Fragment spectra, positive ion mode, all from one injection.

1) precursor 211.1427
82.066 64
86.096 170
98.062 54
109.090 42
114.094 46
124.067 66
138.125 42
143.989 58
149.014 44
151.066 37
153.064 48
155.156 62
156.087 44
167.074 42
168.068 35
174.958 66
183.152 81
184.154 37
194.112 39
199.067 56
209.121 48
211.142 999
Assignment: Tentatively Cyclo(proline-leucine), CC(C)CC1NC(=O)C2CCCN2C1=O or a related isomer (C11H18N2O2, [M+H]+). RT 4.9 min.

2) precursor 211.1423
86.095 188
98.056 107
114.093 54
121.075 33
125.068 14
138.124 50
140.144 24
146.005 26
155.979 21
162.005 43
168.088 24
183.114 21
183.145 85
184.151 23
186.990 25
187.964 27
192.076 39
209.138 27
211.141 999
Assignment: Tentatively Cyclo(proline-leucine), CC(C)CC1NC(=O)C2CCCN2C1=O or a related isomer (C11H18N2O2, [M+H]+). RT 5.9 min.

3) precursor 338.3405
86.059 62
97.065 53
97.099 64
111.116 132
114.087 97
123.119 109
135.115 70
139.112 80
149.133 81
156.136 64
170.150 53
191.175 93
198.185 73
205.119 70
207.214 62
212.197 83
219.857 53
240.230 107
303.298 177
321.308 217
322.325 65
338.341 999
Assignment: Tentative composition C22H44NO+. RT 7.9 min.

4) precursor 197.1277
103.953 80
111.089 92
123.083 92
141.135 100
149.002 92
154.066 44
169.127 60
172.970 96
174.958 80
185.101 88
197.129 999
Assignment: Ion formula C10H17N2O2+; adduct and structure open. A better scan would help confirm this. RT 5.2 min.

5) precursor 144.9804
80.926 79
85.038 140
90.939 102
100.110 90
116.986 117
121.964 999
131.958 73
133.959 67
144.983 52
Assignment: Tentative composition C2H7ClO3P+. A better scan would help confirm this. Some main peaks are unassigned, so the spectrum may be mixed. RT 7.7 min.

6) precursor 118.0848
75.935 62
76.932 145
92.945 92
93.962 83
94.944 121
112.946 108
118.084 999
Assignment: Likely inorganic or metal-containing ion. A better scan would help confirm this. RT 7.9 min.

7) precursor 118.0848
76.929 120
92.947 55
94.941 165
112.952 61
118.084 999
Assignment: Likely inorganic or metal-containing ion. A better scan would help confirm this. RT 8.0 min.

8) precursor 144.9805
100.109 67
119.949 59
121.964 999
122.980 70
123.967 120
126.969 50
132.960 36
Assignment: Tentative composition C2H7ClO3P+. A better scan would help confirm this. Some main peaks are unassigned, so the spectrum may be mixed. RT 7.8 min.

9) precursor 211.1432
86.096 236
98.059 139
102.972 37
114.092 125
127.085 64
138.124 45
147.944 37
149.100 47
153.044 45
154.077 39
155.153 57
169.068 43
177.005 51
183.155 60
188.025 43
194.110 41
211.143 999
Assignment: Tentatively Cyclo(proline-leucine), CC(C)CC1NC(=O)C2CCCN2C1=O or a related isomer (C11H18N2O2, [M+H]+). Class: Carboxylic acids and derivatives. RT 5.0 min.
Structure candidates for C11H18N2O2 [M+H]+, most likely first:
  Cyclo(proline-leucine), CC(C)CC1NC(=O)C2CCCN2C1=O 0.43
  CCCCC1NC(=O)C2CCCN2C1=O 0.11
  none of these 0.46
Peak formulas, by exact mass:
  86.096: C5H12N+
  98.059: C5H8NO+
  114.092: C6H12NO+
  127.085: C6H11N2O+
  155.153: C9H19N2+
  211.143: C11H19N2O2+ (precursor)

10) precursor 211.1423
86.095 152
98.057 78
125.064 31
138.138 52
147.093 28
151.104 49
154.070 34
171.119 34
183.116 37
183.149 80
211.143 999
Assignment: Ion formula C11H19N2O2+; adduct and structure open. A better scan would help confirm this. RT 6.4 min.

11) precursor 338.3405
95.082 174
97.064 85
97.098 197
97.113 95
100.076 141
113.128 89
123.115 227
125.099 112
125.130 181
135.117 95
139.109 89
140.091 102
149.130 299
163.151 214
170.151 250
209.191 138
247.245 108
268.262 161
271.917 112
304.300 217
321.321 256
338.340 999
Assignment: Tentative composition C22H44NO+. RT 7.8 min.

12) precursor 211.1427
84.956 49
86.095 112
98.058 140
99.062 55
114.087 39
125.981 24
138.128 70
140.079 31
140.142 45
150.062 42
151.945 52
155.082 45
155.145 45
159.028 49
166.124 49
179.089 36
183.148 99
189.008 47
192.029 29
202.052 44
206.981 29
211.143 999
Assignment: Ion formula C11H19N2O2+; adduct and structure open. A better scan would help confirm this. RT 5.4 min.

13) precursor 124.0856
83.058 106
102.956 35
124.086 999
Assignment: Ion formula C6H10N3+; adduct and structure open. A better scan would help confirm this. RT 8.0 min.

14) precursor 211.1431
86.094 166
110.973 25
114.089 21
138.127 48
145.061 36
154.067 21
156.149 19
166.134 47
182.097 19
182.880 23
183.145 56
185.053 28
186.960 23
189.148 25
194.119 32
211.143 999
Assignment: Ion formula C11H19N2O2+; adduct and structure open. RT 5.4 min.

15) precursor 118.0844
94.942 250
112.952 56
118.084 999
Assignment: Likely inorganic or metal-containing ion. A better scan would help confirm this. RT 6.3 min.

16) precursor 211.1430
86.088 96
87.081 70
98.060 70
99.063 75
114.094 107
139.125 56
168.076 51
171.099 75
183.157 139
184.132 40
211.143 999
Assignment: Ion formula C11H19N2O2+; adduct and structure open. A better scan would help confirm this. RT 8.0 min.

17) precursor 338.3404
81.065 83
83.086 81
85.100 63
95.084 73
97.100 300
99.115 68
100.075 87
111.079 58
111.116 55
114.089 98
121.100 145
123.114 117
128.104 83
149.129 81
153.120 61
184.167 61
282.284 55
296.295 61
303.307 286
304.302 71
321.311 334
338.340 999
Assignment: C22H44NO+; most likely C22H43NO as [M+H]+. No structure assigned. RT 7.8 min.
Peak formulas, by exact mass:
  83.086: C6H11+
  85.100: C6H13+
  95.084: C7H11+
  97.100: C7H13+
  99.115: C7H15+
  100.075: C5H10NO+
  111.079: C7H11O+
  111.116: C8H15+
  121.100: C9H13+
  296.295: C19H38NO+
  303.307: C22H39+
  304.302: C21H38N+
  321.311: C22H41O+
  338.340: C22H44NO+ (precursor)

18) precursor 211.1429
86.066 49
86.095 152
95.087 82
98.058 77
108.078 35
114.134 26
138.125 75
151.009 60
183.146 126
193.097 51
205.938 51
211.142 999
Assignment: Ion formula C11H19N2O2+; adduct and structure open. RT 6.4 min.

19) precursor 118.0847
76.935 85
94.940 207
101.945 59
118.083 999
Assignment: Likely inorganic or metal-containing ion. A better scan would help confirm this. RT 8.0 min.

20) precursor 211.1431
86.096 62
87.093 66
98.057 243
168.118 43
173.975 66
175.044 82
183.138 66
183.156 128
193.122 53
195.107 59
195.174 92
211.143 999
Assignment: Ion formula C11H19N2O2+; adduct and structure open. A better scan would help confirm this. RT 7.5 min.

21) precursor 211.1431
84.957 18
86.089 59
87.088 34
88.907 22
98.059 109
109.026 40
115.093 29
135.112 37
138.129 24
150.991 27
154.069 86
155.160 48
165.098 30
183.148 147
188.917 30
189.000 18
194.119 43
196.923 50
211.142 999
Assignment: Tentative composition C11H19N2O2+. RT 4.9 min.

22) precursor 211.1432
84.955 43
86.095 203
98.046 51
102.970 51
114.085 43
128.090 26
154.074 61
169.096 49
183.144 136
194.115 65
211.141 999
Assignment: C11H19N2O2+; most likely C11H18N2O2 as [M+H]+. No structure assigned. RT 5.0 min.
Structure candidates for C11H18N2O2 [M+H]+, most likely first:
  Cyclo(proline-leucine), CC(C)CC1NC(=O)C2CCCN2C1=O 0.34
  none of these 0.66
Peak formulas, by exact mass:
  86.095: C5H12N+
  169.096: C8H13N2O2+
  194.115: C11H16NO2+
  211.141: C11H19N2O2+ (precursor)

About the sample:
Organism listed for the study: Escherichia coli
Acquired on: maXis 4G
Study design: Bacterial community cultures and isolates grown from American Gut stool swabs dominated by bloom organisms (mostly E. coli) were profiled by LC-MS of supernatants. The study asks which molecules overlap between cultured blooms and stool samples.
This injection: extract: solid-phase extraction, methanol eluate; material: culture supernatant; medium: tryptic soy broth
Title: AMG Bloom Attack
Keywords: bacteria, cultures, bloom
Repository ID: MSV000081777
